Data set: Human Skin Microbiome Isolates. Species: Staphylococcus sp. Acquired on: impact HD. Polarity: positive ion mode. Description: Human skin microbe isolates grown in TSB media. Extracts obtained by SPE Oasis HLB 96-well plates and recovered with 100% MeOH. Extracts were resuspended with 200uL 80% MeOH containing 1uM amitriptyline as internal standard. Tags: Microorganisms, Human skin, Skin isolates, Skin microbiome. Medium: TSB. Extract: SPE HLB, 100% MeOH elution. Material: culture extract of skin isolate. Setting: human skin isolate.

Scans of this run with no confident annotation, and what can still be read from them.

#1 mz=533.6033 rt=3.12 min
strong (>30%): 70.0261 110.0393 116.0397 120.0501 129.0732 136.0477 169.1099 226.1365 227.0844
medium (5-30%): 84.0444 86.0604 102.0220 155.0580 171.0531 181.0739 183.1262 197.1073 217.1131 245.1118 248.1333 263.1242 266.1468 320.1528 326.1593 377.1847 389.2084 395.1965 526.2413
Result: By mass alone: 86.0604 C4H8NO+, 84.0444 C4H6NO+. Commonly read as 84.0444 (glutamate or glutamine fragment), though other structures fit.

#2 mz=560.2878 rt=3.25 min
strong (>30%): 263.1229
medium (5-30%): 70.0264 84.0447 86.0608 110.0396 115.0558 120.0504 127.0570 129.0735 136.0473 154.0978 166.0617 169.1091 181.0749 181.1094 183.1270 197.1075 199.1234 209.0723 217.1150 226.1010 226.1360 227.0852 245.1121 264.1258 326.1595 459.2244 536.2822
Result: By mass alone: 154.0978 C7H12N3O+, 84.0447 C4H6NO+.

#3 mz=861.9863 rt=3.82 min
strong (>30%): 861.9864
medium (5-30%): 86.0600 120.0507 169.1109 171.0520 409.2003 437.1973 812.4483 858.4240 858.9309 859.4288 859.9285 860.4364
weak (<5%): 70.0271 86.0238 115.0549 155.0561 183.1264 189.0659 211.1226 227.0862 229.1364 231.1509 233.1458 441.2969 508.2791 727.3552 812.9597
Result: By mass alone: 86.0600 C4H8NO+, 86.0238 C3H4NO2+.

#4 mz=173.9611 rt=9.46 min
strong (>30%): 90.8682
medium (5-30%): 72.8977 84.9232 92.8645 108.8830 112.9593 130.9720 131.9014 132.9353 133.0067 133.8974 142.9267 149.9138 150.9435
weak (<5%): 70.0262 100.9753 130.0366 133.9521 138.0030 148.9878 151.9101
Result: Reads as inorganic or metal-containing ion.
